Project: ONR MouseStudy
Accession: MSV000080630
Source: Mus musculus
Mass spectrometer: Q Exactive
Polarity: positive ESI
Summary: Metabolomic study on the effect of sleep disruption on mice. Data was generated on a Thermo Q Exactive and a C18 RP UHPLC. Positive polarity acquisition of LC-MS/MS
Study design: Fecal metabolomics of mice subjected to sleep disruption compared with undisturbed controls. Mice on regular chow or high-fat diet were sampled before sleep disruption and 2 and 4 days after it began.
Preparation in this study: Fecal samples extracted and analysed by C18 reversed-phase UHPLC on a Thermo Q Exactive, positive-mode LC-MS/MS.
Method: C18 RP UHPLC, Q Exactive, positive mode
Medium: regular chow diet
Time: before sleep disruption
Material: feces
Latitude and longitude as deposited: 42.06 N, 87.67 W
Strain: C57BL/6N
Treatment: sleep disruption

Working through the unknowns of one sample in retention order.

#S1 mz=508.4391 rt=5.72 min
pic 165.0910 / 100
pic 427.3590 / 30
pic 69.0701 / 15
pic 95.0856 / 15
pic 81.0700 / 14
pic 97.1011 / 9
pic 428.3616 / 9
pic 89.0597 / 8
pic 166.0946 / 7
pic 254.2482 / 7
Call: Likely formula C31H54O4 ([M+NH4]+, ion C31H58NO4+). A better scan would help confirm this.
Peaks:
- 427.3590: C29H47O2+ (C2H11NO2 lost)
- 254.2482: C16H32NO+
- 165.0910: C10H13O2+
- 97.1011: C7H13+
- 95.0856: C7H11+
- 81.0700: C6H9+
- 69.0701: C5H9+

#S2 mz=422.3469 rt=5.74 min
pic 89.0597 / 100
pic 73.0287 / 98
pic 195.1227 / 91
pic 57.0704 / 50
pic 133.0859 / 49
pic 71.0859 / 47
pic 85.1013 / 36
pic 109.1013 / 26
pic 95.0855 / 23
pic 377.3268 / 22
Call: Likely formula C22H44O6 ([M+NH4]+, ion C22H48NO6+). Class: Carboxylic acids and derivatives. A better scan would help confirm this.
Ranked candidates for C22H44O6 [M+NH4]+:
- CCCCCCCCCCCCCOCCOCCOCCOCCOC=O (in silico) (16%)
- something else (84%)
Peaks:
- 377.3268: C21H45O5+ (CH3NO lost)
- 195.1227: C8H19O5+
- 109.1013: C8H13+
- 95.0855: C7H11+
- 85.1013: C6H13+
- 73.0287: C3H5O2+
- 71.0859: C5H11+
- 57.0704: C4H9+

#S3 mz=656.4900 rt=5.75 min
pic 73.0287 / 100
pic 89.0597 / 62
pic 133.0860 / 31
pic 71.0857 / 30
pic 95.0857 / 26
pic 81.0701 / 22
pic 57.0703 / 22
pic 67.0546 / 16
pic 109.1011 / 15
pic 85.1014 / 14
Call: Likely formula C33H66O11 ([M+NH4]+, ion C33H70NO11+). A better scan would help confirm this.
Ranked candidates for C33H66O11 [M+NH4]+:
- CCCCCCCCCCCCCOCCOCCOCCOCCOCCOCCOCCOCCOCCC(=O)OC (4%)
- CCCCCCCCCCCCCOCCOCCOCCOCCOCCOCCOCCOCCOCCOC(C)=O (4%)
- CCCCCCCCCCOCCOCCOCCOCCOCCOCCOCCOCCOCCC(=O)OC(C)(C)C (3%)
- something else (89%)
Peaks:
- 133.0860: C6H13O3+
- 109.1011: C8H13+
- 95.0857: C7H11+
- 89.0597: C4H9O2+
- 85.1014: C6H13+
- 81.0701: C6H9+
- 73.0287: C3H5O2+
- 71.0857: C5H11+
- 67.0546: C5H7+
- 57.0703: C4H9+

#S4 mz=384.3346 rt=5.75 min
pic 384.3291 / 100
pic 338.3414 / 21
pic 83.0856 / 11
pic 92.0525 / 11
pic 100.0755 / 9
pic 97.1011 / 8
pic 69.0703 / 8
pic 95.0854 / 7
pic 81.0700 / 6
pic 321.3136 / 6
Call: Fragments with one fitting formula: 97.1011 C7H13+, 95.0854 C7H11+, 83.0856 C6H11+, 81.0700 C6H9+, 69.0703 C5H9+.

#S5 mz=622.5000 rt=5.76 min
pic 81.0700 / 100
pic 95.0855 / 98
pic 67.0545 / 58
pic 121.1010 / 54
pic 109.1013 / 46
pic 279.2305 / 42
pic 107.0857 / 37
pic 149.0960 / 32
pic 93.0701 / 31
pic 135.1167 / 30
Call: Fragments with one fitting formula: 135.1167 C10H15+, 109.1013 C8H13+, 107.0857 C8H11+, 95.0855 C7H11+, 93.0701 C7H9+, 81.0700 C6H9+, 67.0545 C5H7+. Formula candidates: C37H68NO6+ (score 0.21, explains 100%).

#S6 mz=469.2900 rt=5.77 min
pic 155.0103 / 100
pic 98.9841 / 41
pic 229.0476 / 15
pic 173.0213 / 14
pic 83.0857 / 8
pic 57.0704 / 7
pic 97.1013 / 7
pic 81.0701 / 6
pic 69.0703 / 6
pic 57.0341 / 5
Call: Probably LPG O-16:1, C22H45O8P, as [M+H]+. A better scan would help confirm this.
Peaks:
- 173.0213: C3H10O6P+
- 155.0103: C3H8O5P+
- 98.9841: H4O4P+
- 97.1013: C7H13+
- 83.0857: C6H11+
- 81.0701: C6H9+
- 69.0703: C5H9+
- 57.0704: C4H9+
- 57.0341: C3H5O+

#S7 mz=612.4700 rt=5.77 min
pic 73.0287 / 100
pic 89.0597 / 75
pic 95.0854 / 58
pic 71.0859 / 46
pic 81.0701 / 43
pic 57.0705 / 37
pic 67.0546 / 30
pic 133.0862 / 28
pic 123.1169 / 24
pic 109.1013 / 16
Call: Likely formula C31H62O10 ([M+NH4]+, ion C31H66NO10+). A better scan would help confirm this.
Peaks:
- 133.0862: C6H13O3+
- 123.1169: C9H15+
- 109.1013: C8H13+
- 95.0854: C7H11+
- 89.0597: C4H9O2+
- 81.0701: C6H9+
- 73.0287: C3H5O2+
- 71.0859: C5H11+
- 67.0546: C5H7+
- 57.0705: C4H9+

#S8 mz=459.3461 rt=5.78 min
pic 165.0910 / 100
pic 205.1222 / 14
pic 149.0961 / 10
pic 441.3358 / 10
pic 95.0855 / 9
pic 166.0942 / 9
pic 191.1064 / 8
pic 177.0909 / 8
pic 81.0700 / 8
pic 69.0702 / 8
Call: Likely formula C29H46O4 ([M+H]+, ion C29H47O4+). Class: Prenol lipids.
Ranked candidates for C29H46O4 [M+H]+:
- CC(=CCCC(C)CCCC(C)CCCC1(C)CCc2c(C)c(O)c(C)c(C)c2O1)C(=O)O (in silico) (14%)
- Cc1c(C)c2c(c(C=O)c1O)CCC(C)(C(=O)CCC(C)CCCC(C)CCCC(C)C)O2 (10%)
- something else (76%)
Peaks:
- 441.3358: C29H45O3+ (H2O lost)
- 205.1222: C13H17O2+
- 191.1064: C12H15O2+
- 177.0909: C11H13O2+
- 165.0910: C10H13O2+
- 149.0961: C10H13O+
- 95.0855: C7H11+
- 81.0700: C6H9+
- 69.0702: C5H9+

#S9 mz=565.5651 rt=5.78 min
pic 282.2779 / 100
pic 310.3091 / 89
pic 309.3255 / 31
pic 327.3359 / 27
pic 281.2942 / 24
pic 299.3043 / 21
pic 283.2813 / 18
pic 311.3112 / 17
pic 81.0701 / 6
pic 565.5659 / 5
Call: [M+H]+ of C36H72N2O2; probably N-[2-(hexadecanoylamino)ethyl]octadecanamide, CCCCCCCCCCCCCCCCCC(=O)NCCNC(=O)CCCCCCCCCCCCCCC or a near isomer. Class: Fatty Acyls.
Ranked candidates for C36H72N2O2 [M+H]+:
- N-[2-(hexadecanoylamino)ethyl]octadecanamide, CCCCCCCCCCCCCCCCCC(=O)NCCNC(=O)CCCCCCCCCCCCCCC (73%)
- something else (27%)
Peaks:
- 565.5659: C36H73N2O2+ (precursor)
- 327.3359: C20H43N2O+
- 310.3091: C20H40NO+
- 309.3255: C20H41N2+
- 299.3043: C18H39N2O+
- 282.2779: C18H36NO+
- 281.2942: C18H37N2+
- 81.0701: C6H9+

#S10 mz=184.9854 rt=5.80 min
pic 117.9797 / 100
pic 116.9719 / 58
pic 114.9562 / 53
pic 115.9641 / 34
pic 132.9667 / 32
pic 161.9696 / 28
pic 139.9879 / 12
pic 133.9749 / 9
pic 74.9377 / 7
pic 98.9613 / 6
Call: Reads as inorganic or metal-containing ion.

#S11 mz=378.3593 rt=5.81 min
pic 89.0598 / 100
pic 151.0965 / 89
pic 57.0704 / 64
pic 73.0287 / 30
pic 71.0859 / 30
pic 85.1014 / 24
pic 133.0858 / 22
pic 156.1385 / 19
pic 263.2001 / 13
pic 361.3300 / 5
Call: Tentatively 2-[2-(2-pentadecoxyethoxy)ethoxy]ethanol, CCCCCCCCCCCCCCCOCCOCCOCCO or a related isomer (C21H44O4, [M+NH4]+). Class: Organooxygen compounds.
Ranked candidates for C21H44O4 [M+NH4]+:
- 2-[2-(2-pentadecoxyethoxy)ethoxy]ethanol, CCCCCCCCCCCCCCCOCCOCCOCCO (70%)
- something else (30%)
Peaks:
- 361.3300: C21H45O4+ (NH3 lost)
- 156.1385: C9H18NO+
- 151.0965: C6H15O4+
- 85.1014: C6H13+
- 73.0287: C3H5O2+
- 71.0859: C5H11+
- 57.0704: C4H9+

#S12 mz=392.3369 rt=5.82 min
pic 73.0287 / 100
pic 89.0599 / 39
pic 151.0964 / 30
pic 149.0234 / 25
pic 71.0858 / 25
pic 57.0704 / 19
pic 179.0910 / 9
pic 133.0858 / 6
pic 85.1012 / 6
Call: Likely formula C21H42O5 ([M+NH4]+, ion C21H46NO5+).
Ranked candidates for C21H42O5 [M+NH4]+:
- CCCCCCCCCCCCCCOCCOCCOCCOC=O (in silico) (19%)
- something else (81%)
Peaks:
- 179.0910: C7H15O5+
- 151.0964: C6H15O4+
- 85.1012: C6H13+
- 73.0287: C3H5O2+
- 71.0858: C5H11+
- 57.0704: C4H9+

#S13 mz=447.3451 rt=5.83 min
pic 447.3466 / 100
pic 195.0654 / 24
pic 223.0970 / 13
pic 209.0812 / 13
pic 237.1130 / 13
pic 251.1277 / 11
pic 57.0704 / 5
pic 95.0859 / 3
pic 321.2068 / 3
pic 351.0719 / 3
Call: Ion formula probably C28H47O4+. A better scan would help confirm this.
Peaks:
- 447.3466: C28H47O4+ (precursor)
- 321.2068: C19H29O4+
- 251.1277: C14H19O4+
- 237.1130: C13H17O4+
- 223.0970: C12H15O4+
- 209.0812: C11H13O4+
- 195.0654: C10H11O4+
- 95.0859: C7H11+
- 57.0704: C4H9+

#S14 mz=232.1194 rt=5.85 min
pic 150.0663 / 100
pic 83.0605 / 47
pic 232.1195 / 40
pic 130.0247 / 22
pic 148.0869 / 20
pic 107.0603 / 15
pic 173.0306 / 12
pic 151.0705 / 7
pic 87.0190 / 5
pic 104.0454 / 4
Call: Likely formula C11H13N5O ([M+H]+, ion C11H14N5O+).
Peaks:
- 232.1195: C11H14N5O+ (precursor)
- 150.0663: C7H8N3O+ (C4H6N2 lost)
- 148.0869: C8H10N3+ (C3H4N2O lost)
- 107.0603: C6H7N2+
- 83.0605: C4H7N2+

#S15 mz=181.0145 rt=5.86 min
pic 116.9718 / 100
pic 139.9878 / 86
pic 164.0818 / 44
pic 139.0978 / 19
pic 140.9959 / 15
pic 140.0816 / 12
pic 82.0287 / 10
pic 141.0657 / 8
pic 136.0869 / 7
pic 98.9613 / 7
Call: Likely nickel adduct ion: NiC6H9N3+.

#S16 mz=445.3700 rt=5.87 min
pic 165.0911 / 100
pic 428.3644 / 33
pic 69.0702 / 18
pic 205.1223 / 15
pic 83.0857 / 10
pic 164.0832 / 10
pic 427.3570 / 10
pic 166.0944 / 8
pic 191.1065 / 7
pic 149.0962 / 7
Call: Likely formula C29H48O3 ([M+H]+, ion C29H49O3+). Class: Prenol lipids.
Ranked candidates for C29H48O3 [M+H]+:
- Cc1c(C)c2c(c(C)c1O)CC(=O)C(C)(CCCC(C)CCCC(C)CCCC(C)C)O2 (17%)
- Cc1c(C)c2c(c(C)c1O)CCC(C)(CCCC(C)CCCC(C)CCCC1(C)CO1)O2 (in silico) (6%)
- something else (77%)
Peaks:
- 427.3570: C29H47O2+ (H2O lost)
- 205.1223: C13H17O2+
- 191.1065: C12H15O2+
- 165.0911: C10H13O2+
- 149.0962: C10H13O+
- 83.0857: C6H11+
- 69.0702: C5H9+

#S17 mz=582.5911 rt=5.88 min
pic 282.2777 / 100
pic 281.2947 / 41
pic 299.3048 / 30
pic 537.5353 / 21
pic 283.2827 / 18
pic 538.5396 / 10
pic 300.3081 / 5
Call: Ion formula probably C36H76N3O2+.
Ranked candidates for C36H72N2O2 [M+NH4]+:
- N-[2-(hexadecanoylamino)ethyl]octadecanamide, CCCCCCCCCCCCCCCCCC(=O)NCCNC(=O)CCCCCCCCCCCCCCC (16%)
- something else (84%)
Peaks:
- 537.5353: C34H69N2O2+ (C2H7N lost)
- 299.3048: C18H39N2O+
- 282.2777: C18H36NO+
- 281.2947: C18H37N2+

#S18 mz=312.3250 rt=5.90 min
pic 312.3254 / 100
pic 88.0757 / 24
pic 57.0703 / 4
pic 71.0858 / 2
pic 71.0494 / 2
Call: Tentatively N-hexadecylbutanamide, CCCCCCCCCCCCCCCCNC(=O)CCC or a related isomer (C20H41NO, [M+H]+).
Ranked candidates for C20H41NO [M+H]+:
- N-hexadecylbutanamide, CCCCCCCCCCCCCCCCNC(=O)CCC (35%)
- N-hexadecyl-2-methylpropanamide, CCCCCCCCCCCCCCCCNC(=O)C(C)C (4%)
- something else (61%)
Peaks:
- 312.3254: C20H42NO+ (precursor)
- 88.0757: C4H10NO+
- 71.0858: C5H11+
- 71.0494: C4H7O+
- 57.0703: C4H9+

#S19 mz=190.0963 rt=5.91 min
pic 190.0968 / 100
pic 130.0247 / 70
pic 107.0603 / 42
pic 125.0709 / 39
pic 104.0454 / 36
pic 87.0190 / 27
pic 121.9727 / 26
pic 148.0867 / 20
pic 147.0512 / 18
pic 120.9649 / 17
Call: Likely formula C10H11N3O ([M+H]+, ion C10H12N3O+).

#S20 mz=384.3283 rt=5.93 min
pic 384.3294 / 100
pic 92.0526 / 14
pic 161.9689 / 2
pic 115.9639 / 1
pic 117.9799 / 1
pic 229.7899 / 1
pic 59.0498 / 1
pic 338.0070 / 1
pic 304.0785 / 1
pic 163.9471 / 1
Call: Fragments with one fitting formula: 59.0498 C3H7O+. Formula candidates: C23H46NOS+ (score 0.09, explains 39%).

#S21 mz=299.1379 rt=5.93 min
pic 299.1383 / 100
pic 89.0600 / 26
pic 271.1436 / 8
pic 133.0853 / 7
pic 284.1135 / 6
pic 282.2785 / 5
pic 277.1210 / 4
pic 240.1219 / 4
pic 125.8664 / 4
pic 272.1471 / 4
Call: Likely formula C17H18N2O3 ([M+H]+, ion C17H19N2O3+). A better scan would help confirm this.
Peaks:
- 299.1383: C17H19N2O3+ (precursor)
- 271.1436: C16H19N2O2+ (CO lost)

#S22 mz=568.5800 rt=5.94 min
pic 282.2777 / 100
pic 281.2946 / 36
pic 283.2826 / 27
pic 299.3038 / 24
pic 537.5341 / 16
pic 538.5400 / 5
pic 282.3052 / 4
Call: Tentatively N-[2-(hexadecanoylamino)ethyl]heptadecanamide, CCCCCCCCCCCCCCCCC(=O)NCCNC(=O)CCCCCCCCCCCCCCC or a related isomer (C35H70N2O2, [M+NH4]+).
Ranked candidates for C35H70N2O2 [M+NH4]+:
- N-[2-(hexadecanoylamino)ethyl]heptadecanamide, CCCCCCCCCCCCCCCCC(=O)NCCNC(=O)CCCCCCCCCCCCCCC (60%)
- something else (40%)
Peaks:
- 537.5341: C34H69N2O2+ (CH5N lost)
- 299.3038: C18H39N2O+
- 282.2777: C18H36NO+
- 281.2946: C18H37N2+

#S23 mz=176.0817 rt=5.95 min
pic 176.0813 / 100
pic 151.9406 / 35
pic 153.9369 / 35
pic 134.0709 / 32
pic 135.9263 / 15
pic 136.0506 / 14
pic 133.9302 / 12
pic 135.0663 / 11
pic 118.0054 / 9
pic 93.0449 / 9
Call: Ion formula probably C9H10N3O+.

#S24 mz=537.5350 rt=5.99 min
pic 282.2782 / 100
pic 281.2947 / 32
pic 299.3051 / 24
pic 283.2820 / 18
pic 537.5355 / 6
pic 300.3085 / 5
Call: Tentatively N-[2-(hexadecanoylamino)ethyl]hexadecanamide, CCCCCCCCCCCCCCCC(=O)NCCNC(=O)CCCCCCCCCCCCCCC or a related isomer (C34H68N2O2, [M+H]+). Class: Fatty Acyls.
Ranked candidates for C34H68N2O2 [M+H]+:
- N-[2-(hexadecanoylamino)ethyl]hexadecanamide, CCCCCCCCCCCCCCCC(=O)NCCNC(=O)CCCCCCCCCCCCCCC (68%)
- something else (32%)
Peaks:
- 537.5355: C34H69N2O2+ (precursor)
- 299.3051: C18H39N2O+
- 282.2782: C18H36NO+
- 281.2947: C18H37N2+

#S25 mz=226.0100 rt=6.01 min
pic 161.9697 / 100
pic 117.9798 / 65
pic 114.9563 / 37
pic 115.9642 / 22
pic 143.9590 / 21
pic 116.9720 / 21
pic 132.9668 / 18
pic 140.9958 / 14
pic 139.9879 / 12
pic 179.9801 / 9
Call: Reads as inorganic or metal-containing ion.

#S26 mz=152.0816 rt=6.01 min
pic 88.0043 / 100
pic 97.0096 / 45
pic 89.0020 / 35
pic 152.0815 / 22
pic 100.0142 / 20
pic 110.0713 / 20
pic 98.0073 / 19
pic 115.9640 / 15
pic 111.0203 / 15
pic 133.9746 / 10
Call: Ion formula probably C7H10N3O+. A better scan would help confirm this. Much of the strong signal is not assigned to this ion.

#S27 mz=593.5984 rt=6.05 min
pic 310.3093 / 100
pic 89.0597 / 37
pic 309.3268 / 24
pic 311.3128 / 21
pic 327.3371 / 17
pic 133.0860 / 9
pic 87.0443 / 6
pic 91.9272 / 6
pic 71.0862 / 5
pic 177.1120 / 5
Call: Tentatively CCCCCCCCCCCCCCCCCC(=O)NCCNC(=O)CCCCCCCCCCCCCCCCC or a related isomer (C38H76N2O2, [M+H]+). Class: Fatty Acyls.
Ranked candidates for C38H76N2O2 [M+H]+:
- CCCCCCCCCCCCCCCCCC(=O)NCCNC(=O)CCCCCCCCCCCCCCCCC (63%)
- something else (37%)
Peaks:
- 327.3371: C20H43N2O+
- 310.3093: C20H40NO+
- 309.3268: C20H41N2+
- 87.0443: C4H7O2+
- 71.0862: C5H11+

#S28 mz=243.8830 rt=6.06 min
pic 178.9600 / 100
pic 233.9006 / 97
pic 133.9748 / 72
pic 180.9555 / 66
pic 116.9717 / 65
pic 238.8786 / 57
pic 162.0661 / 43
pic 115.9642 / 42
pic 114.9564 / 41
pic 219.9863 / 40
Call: Reads as inorganic or metal-containing ion.

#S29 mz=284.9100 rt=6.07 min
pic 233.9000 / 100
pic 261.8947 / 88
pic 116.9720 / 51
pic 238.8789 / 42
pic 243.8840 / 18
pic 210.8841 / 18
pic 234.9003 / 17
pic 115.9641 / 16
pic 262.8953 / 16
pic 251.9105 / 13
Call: Reads as inorganic or metal-containing ion.

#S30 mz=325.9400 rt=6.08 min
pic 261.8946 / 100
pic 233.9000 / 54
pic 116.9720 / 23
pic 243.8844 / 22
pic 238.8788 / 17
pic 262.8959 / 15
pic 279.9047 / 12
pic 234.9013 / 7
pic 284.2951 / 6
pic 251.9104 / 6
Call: Reads as inorganic or metal-containing ion.

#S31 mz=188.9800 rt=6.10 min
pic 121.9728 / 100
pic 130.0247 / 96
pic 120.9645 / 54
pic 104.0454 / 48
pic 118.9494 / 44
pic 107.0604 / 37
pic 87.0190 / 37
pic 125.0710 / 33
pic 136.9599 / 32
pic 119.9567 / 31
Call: Reads as inorganic or metal-containing ion.

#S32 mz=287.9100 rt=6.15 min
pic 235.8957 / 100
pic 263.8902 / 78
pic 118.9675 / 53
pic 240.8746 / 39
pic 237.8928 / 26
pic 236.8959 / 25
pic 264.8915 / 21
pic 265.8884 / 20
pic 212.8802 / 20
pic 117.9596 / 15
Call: Reads as inorganic or metal-containing ion.

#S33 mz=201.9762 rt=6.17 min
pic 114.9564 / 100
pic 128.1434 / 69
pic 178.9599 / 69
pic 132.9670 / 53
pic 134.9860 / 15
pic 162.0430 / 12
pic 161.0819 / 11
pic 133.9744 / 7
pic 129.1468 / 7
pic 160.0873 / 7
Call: Reads as inorganic or metal-containing ion.

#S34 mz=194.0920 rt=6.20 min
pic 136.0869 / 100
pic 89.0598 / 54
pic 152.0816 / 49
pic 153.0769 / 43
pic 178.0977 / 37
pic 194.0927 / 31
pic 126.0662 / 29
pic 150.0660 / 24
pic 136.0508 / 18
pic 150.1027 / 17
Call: Likely formula C9H11N3O2 ([M+H]+, ion C9H12N3O2+).
Ranked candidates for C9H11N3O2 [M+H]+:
- CC(=O)Nc1cccc(NC(C)=O)n1 (6%)
- CC(=O)Nc1[nH]c(=O)ncc1C1CC1 (in silico) (5%)
- something else (89%)
Peaks:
- 194.0927: C9H12N3O2+ (precursor)
- 152.0816: C7H10N3O+ (C2H2O lost)
- 150.1027: C8H12N3+ (CO2 lost)
- 150.0660: C7H8N3O+ (C2H4O lost)
- 136.0869: C7H10N3+ (C2H2O2 lost)
- 136.0508: C6H6N3O+ (C3H6O lost)
- 126.0662: C5H8N3O+ (C4H4O lost)
